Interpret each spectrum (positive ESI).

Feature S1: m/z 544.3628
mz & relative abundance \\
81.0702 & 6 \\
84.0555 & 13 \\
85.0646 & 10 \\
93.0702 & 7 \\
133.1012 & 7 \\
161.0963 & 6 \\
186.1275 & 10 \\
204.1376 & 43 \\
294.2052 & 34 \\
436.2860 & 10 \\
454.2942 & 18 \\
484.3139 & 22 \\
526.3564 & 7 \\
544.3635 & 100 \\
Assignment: Best ion formula, uncertain: C32H50NO6+. RT 554 s.
Peak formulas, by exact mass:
544.3635 = precursor
454.2942 = C28H40NO4+ (loss of C4H10O2)
294.2052 = C17H28NO3+
204.1376 = C13H18NO+
186.1275 = C13H16N+
161.0963 = C11H13O+
133.1012 = C10H13+
93.0702 = C7H9+
85.0646 = C5H9O+
81.0702 = C6H9+

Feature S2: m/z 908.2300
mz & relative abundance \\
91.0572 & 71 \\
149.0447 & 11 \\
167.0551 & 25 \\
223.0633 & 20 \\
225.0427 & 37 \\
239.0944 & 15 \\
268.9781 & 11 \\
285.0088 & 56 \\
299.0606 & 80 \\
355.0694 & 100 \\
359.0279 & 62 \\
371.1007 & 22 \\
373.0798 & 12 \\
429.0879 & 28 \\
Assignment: Likely siloxane background ion. RT 710 s.

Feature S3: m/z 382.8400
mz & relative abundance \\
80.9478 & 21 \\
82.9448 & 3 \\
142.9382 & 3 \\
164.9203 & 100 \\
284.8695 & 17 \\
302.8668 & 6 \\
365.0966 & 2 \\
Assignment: Likely inorganic or metal-containing ion. RT 50 s.

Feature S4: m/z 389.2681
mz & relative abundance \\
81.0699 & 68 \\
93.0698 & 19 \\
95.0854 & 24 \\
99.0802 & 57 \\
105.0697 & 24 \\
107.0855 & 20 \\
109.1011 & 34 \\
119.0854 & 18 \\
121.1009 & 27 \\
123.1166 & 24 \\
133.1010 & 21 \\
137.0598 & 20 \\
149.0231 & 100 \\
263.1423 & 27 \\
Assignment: Best ion formula, uncertain: C24H37O4+. This ion alone may not settle the call. RT 670 s.
Peak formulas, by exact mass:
149.0231 = C8H5O3+
137.0598 = C8H9O2+
133.1010 = C10H13+
123.1166 = C9H15+
121.1009 = C9H13+
119.0854 = C9H11+
109.1011 = C8H13+
107.0855 = C8H11+
105.0697 = C8H9+
99.0802 = C6H11O+
95.0854 = C7H11+
93.0698 = C7H9+
81.0699 = C6H9+

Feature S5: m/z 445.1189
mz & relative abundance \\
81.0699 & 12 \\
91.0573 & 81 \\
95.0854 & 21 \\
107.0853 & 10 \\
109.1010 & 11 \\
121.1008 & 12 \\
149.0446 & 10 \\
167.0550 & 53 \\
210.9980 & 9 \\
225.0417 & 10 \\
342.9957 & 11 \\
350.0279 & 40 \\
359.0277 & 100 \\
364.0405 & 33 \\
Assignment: Small ions: 121.1008 C9H13+, 109.1010 C8H13+, 107.0853 C8H11+, 95.0854 C7H11+, 81.0699 C6H9+. RT 690 s.

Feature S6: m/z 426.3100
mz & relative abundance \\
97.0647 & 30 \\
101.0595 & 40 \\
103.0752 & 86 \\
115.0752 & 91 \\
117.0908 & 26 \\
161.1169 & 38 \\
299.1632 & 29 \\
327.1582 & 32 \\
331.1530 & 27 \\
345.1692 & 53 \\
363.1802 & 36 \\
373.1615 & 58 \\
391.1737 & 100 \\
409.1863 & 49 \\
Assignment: Small ions: 161.1169 C8H17O3+, 117.0908 C6H13O2+, 115.0752 C6H11O2+, 103.0752 C5H11O2+, 101.0595 C5H9O2+, 97.0647 C6H9O+. RT 391 s.

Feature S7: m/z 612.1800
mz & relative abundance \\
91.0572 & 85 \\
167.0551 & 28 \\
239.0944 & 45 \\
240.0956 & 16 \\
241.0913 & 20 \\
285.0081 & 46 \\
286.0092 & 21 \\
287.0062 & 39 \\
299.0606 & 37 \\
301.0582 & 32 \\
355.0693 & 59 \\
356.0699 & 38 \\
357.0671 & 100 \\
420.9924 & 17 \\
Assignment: Unknown. RT 718 s.

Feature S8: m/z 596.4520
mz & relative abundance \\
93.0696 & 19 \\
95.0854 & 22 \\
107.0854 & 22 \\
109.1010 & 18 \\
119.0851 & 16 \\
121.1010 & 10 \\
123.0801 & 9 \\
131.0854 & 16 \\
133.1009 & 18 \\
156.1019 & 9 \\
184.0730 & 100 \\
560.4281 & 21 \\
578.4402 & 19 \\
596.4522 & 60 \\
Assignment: Precursor loses H2O to 578.4402. Small ions: 156.1019 C8H14NO2+, 133.1009 C10H13+, 131.0854 C10H11+, 123.0801 C8H11O+, 121.1010 C9H13+, 119.0851 C9H11+, 109.1010 C8H13+, 107.0854 C8H11+, 95.0854 C7H11+, 93.0696 C7H9+. RT 592 s.

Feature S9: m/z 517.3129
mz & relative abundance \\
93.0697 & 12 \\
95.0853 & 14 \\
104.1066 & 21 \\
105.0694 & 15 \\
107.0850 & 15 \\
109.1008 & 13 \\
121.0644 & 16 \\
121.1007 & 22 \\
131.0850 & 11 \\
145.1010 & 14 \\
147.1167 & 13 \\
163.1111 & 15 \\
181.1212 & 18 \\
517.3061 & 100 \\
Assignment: Small ions: 147.1167 C11H15+, 145.1010 C11H13+, 131.0850 C10H11+, 121.1007 C9H13+, 109.1008 C8H13+, 107.0850 C8H11+, 105.0694 C8H9+, 104.1066 C5H14NO+, 95.0853 C7H11+, 93.0697 C7H9+. Formula candidates: C25H45N2O9+ (100% of fragment height). RT 642 s.

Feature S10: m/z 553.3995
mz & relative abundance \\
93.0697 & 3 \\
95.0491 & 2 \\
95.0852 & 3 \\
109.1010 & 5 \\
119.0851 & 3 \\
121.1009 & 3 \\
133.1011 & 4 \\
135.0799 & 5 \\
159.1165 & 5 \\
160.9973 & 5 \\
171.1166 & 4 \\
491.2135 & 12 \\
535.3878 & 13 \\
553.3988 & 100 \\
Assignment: Best ion formula, uncertain: C34H53N2O4+. RT 561 s.
Peak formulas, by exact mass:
553.3988 = precursor
535.3878 = C34H51N2O3+ (loss of H2O)
171.1166 = C13H15+
159.1165 = C12H15+
135.0799 = C9H11O+
133.1011 = C10H13+
121.1009 = C9H13+
119.0851 = C9H11+
109.1010 = C8H13+
95.0852 = C7H11+
95.0491 = C6H7O+
93.0697 = C7H9+

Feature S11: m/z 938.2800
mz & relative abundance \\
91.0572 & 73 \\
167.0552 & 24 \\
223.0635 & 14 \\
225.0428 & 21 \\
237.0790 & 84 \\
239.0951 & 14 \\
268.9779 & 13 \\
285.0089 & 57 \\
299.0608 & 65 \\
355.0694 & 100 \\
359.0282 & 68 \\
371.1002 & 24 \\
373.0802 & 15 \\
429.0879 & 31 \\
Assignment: Likely siloxane background ion. RT 721 s.

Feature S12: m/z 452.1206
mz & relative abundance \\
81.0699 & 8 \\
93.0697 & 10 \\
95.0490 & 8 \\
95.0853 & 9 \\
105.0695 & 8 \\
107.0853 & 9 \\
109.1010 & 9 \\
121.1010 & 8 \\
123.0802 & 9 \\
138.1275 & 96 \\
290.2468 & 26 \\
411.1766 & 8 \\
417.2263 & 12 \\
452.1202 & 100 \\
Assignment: Small ions: 138.1275 C9H16N+, 123.0802 C8H11O+, 121.1010 C9H13+, 109.1010 C8H13+, 107.0853 C8H11+, 105.0695 C8H9+, 95.0853 C7H11+, 95.0490 C6H7O+, 93.0697 C7H9+, 81.0699 C6H9+. RT 515 s.

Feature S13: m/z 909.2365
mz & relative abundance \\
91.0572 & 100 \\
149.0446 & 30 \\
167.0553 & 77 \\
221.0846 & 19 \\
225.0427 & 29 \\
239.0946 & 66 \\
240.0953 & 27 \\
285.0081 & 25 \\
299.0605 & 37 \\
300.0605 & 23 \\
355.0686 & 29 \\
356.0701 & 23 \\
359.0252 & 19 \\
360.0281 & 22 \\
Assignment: Likely siloxane background ion. RT 749 s.

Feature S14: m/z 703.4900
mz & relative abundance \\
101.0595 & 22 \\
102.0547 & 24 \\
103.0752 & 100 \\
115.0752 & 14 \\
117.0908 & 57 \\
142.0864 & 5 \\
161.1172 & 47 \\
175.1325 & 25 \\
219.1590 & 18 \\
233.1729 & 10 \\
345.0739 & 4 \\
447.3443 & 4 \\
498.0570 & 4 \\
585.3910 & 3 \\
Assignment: Small ions: 161.1172 C8H17O3+, 142.0864 C7H12NO2+, 117.0908 C6H13O2+, 115.0752 C6H11O2+, 103.0752 C5H11O2+, 102.0547 C4H8NO2+, 101.0595 C5H9O2+. Formula candidates: C40H67N2O8+ (85% of fragment height). RT 547 s.

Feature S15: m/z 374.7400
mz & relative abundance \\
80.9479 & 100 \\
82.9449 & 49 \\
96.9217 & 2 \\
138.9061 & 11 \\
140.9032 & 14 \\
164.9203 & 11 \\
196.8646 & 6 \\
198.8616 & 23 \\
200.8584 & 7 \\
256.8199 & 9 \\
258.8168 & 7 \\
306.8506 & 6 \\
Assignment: Likely inorganic or metal-containing ion. RT 45 s.

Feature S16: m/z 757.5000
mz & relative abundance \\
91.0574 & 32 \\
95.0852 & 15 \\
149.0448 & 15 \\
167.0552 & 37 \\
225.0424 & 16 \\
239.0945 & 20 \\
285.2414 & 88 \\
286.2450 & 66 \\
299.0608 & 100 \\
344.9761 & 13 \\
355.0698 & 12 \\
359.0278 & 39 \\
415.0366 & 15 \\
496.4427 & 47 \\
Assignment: Likely siloxane background ion. This scan alone may not settle the call. RT 764 s.

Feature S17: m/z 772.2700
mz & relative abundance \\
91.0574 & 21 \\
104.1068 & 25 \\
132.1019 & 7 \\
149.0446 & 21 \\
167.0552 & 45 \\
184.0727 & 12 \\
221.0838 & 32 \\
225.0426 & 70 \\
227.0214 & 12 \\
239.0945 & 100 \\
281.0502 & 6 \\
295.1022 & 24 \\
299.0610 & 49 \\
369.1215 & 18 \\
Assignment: Likely siloxane background ion. RT 671 s.
